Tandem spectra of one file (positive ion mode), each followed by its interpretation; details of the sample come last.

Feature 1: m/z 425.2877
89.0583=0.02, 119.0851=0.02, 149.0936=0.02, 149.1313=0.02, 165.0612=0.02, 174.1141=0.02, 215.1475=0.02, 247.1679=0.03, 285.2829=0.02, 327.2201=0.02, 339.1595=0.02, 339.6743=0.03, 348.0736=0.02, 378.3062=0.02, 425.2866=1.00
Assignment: Ion formula probably C22H42NaO6+. This scan alone may not settle the call. Retention 450 s.

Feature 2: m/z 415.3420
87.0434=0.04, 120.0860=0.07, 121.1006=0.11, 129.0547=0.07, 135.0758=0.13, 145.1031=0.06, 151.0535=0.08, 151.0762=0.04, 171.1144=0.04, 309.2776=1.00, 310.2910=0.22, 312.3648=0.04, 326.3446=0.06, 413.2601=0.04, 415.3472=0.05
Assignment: Likely formula C24H46O5 ([M+H]+, ion C24H47O5+). Retention 465 s.
Chance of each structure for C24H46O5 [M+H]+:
2-[2-(2-hydroxyethoxy)ethoxy]ethyl (Z)-octadec-9-enoate, CCCCCCCCC=CCCCCCCCC(=O)OCCOCCOCCO: 0.46
3-(12-hydroxydodecanoyloxy)dodecanoic acid, CCCCCCCCCC(CC(=O)O)OC(=O)CCCCCCCCCCCO: 0.07
5-hydroxy-9-oxo-9-pentadecan-8-yloxynonanoic acid, CCCCCCCC(CCCCCCC)OC(=O)CCCC(O)CCCC(=O)O: 0.04
other: 0.43

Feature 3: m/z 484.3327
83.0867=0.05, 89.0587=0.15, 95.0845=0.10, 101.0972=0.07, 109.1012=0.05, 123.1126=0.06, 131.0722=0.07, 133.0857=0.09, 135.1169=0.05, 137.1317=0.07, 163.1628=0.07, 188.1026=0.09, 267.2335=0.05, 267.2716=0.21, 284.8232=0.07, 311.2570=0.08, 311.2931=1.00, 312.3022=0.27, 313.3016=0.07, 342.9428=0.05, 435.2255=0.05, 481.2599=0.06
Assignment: Low-mass fragments fit 137.1317 C10H17+, 135.1169 C10H15+, 109.1012 C8H13+, 89.0587 C4H9O2+. Commonly read as 89.0587 (polyethylene glycol unit), though other structures fit. Formula: undetermined. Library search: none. Retention 475 s.

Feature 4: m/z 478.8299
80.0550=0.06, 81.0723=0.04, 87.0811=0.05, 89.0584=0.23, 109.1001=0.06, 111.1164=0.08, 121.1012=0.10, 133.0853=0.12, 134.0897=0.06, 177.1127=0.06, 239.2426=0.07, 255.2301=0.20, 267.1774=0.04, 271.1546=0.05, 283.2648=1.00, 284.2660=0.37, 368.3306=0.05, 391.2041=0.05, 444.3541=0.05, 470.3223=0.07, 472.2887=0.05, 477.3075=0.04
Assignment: Low-mass fragments fit 121.1012 C9H13+, 111.1164 C8H15+, 87.0811 C5H11O+. Formula: undetermined. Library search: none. Retention 444 s.

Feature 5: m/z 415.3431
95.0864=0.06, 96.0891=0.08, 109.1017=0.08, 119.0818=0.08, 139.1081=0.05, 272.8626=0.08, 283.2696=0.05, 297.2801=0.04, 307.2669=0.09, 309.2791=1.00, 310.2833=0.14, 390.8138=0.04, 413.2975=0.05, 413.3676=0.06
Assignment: Tentatively 2-[2-(2-hydroxyethoxy)ethoxy]ethyl (Z)-octadec-9-enoate, CCCCCCCCC=CCCCCCCCC(=O)OCCOCCOCCO or a related isomer (C24H46O5, [M+H]+). This scan alone may not settle the call. Retention 466 s.
Chance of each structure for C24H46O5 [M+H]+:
2-[2-(2-hydroxyethoxy)ethoxy]ethyl (Z)-octadec-9-enoate, CCCCCCCCC=CCCCCCCCC(=O)OCCOCCOCCO: 0.64
other: 0.36

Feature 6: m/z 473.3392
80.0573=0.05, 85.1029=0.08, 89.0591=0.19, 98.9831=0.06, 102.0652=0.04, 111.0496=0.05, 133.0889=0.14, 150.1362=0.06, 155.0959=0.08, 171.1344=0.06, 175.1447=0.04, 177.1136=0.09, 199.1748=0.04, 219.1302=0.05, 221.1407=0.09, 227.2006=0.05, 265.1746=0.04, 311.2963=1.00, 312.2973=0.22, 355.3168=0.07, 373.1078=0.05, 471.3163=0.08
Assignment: Ion formula probably C28H45N2O4+. This scan alone may not settle the call. Retention 476 s.

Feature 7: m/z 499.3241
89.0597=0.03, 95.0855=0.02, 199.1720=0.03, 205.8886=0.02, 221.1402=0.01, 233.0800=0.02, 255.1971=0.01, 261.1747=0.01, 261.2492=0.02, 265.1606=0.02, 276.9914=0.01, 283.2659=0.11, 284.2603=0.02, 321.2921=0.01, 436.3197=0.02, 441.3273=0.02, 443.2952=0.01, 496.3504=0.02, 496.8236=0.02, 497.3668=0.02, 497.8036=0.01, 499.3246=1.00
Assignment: Low-mass fragments fit 95.0855 C7H11+, 89.0597 C4H9O2+. Commonly read as 89.0597 (polyethylene glycol unit), though other structures fit. Formula: undetermined. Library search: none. Retention 445 s.

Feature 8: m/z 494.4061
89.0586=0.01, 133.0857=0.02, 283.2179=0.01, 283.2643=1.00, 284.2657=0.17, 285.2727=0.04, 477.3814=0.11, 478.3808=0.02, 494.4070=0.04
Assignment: The ion is C26H56NO7+. Much of the strong signal is not assigned to this ion. Retention 456 s.

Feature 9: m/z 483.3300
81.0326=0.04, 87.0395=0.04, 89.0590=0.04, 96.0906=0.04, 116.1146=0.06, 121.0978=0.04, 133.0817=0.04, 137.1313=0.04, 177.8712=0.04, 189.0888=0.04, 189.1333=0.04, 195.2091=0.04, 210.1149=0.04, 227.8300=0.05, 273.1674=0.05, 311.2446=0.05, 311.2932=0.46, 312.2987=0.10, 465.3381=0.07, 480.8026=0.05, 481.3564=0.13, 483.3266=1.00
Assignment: Ion formula probably C25H48NaO7+. Another ion of the same compound would help confirm this. Retention 478 s.

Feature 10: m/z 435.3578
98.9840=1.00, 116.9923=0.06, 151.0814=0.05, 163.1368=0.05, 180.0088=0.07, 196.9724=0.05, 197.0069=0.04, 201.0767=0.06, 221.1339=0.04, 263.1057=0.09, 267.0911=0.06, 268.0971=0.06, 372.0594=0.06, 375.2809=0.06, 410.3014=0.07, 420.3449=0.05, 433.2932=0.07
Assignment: Likely formula C24H51O4P ([M+H]+, ion C24H52O4P+). This scan alone may not settle the call. Retention 473 s.
Chance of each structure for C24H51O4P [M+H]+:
Tris(2-ethylhexyl)phosphate, CCCCC(CC)COP(=O)(OCC(CC)CCCC)OCC(CC)CCCC: 0.27
didodecyl hydrogen phosphate, CCCCCCCCCCCCOP(=O)(O)OCCCCCCCCCCCC: 0.06
trioctyl phosphate, CCCCCCCCOP(=O)(OCCCCCCCC)OCCCCCCCC: 0.04
tetracosyl dihydrogen phosphate, CCCCCCCCCCCCCCCCCCCCCCCCOP(=O)(O)O: 0.03
other: 0.60

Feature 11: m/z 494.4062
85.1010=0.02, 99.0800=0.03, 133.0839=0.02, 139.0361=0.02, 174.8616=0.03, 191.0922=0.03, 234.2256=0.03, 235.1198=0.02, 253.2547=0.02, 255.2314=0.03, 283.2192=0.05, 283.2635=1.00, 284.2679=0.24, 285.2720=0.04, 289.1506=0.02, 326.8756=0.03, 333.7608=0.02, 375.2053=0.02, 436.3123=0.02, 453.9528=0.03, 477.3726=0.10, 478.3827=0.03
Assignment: The ion is C26H56NO7+. Much of the strong signal is not assigned to this ion. Retention 454 s.

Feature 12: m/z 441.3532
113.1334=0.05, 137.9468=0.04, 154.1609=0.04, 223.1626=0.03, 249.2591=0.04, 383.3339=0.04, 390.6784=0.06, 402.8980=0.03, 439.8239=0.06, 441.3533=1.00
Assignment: Ion formula probably C24H50NaO5+. Another ion of the same compound would help confirm this. Retention 478 s.

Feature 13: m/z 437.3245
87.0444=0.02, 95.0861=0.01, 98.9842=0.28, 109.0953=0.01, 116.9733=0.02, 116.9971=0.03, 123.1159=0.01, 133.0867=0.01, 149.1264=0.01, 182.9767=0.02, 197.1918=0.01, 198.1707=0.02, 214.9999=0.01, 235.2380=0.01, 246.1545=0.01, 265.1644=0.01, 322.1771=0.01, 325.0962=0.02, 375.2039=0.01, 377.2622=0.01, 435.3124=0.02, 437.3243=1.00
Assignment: Ion formula probably C24H46NaO5+. Another ion of the same compound would help confirm this. Retention 465 s.

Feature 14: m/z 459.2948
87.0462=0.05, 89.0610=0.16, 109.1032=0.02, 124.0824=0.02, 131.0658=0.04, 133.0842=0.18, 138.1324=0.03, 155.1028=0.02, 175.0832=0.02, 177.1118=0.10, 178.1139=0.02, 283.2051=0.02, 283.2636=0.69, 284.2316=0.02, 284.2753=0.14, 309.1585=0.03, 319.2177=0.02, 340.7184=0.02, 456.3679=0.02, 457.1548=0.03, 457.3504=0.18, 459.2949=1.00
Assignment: Losses from the precursor: C6H8O6 to 283.2636. Ion formula probably C24H43O8+. This scan alone may not settle the call. Retention 443 s.

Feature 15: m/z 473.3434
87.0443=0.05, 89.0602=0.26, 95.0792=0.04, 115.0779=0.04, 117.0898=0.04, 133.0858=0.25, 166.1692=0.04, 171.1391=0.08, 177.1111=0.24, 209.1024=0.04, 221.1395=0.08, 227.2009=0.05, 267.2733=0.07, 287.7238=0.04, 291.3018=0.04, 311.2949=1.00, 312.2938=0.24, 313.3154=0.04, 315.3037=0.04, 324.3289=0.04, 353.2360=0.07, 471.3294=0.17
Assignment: Low-mass fragments fit 89.0602 C4H9O2+. Commonly read as 89.0602 (polyethylene glycol unit), though other structures fit. Candidate ion formulas, none certain: C24H50NaO7+, score 0.09. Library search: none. Retention 475 s.

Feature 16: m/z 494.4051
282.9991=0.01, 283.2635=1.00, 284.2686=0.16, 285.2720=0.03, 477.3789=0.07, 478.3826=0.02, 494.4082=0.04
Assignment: The ion is C26H56NO7+. Much of the strong signal is not assigned to this ion. Retention 455 s.

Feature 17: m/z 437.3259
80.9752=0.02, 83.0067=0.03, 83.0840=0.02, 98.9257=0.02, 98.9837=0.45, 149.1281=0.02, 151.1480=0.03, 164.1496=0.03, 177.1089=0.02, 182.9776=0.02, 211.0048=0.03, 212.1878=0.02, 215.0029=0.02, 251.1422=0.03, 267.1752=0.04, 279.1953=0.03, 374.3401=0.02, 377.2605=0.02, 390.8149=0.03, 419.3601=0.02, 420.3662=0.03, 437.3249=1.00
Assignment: Low-mass fragments fit 151.1480 C11H19+, 149.1281 C6H17N2O2+. Formula: undetermined. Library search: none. Retention 467 s.

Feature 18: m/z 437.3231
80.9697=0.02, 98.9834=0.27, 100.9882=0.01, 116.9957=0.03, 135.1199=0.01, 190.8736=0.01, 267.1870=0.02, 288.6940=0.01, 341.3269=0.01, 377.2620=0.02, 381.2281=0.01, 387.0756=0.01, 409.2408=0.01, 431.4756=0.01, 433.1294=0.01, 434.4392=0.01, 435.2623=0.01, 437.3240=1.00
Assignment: Ion formula probably C24H46NaO5+. Another ion of the same compound would help confirm this. Retention 464 s.

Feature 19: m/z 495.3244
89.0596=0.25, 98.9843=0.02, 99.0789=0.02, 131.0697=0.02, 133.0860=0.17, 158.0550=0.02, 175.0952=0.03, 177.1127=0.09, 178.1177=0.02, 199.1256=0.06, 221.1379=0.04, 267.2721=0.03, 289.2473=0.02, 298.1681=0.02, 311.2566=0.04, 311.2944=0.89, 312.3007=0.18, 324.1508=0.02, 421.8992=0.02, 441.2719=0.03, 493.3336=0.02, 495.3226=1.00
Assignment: Low-mass fragments fit 89.0596 C4H9O2+. Commonly read as 89.0596 (polyethylene glycol unit), though other structures fit. Formula: undetermined. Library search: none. Retention 475 s.

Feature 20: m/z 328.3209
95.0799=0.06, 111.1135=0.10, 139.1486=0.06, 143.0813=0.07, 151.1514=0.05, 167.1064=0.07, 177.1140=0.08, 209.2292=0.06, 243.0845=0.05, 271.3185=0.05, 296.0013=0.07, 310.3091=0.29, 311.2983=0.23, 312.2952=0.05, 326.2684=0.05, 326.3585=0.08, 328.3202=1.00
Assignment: Losses from the precursor: H2O to 310.3091. Tentatively NAE 18:0, CCCCCCCCCCCCCCCCCC(=O)NCCO or a related isomer (C20H41NO2, [M+H]+). Retention 445 s.

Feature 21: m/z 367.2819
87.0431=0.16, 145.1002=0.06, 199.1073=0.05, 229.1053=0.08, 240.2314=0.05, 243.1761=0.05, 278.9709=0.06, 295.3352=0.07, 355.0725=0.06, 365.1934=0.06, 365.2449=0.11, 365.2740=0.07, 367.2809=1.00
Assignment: Ion formula probably C20H40NaO4+. This scan alone may not settle the call. Retention 459 s.

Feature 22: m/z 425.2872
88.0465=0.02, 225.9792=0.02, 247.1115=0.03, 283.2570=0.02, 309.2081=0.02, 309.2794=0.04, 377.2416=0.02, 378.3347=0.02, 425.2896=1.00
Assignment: Ion formula probably C22H42NaO6+. This scan alone may not settle the call. Retention 452 s.

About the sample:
Organism: Homo sapiens
MS platform: maXis
Study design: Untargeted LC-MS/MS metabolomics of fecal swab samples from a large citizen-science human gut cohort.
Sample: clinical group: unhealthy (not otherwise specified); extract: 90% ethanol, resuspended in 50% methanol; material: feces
Data set: AmericanGut3K dataset
